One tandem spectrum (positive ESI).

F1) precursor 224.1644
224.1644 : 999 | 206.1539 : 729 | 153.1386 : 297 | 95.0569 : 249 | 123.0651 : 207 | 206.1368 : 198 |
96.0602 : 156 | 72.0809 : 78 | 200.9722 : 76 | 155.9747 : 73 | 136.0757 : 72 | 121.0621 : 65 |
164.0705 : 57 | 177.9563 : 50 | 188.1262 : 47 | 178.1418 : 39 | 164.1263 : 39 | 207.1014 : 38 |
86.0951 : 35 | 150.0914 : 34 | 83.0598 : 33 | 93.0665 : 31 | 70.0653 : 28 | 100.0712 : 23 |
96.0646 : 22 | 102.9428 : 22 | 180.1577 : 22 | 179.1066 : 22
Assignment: Ion C13H22NO2+, likely [M+H]+ of C13H21NO2; structure open. Retention time: 8.6 min.

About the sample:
Sample origin: Caenorhabditis elegans
Acquired on: Q Exactive HF
Run details: genotype: cest-33 mutant; method: positive ion mode; material: spent medium (exo-metabolome)
Dataset: Modular metabolite assembly in C. elegans depends on carboxylesterases and formation of lysosome-related organelles
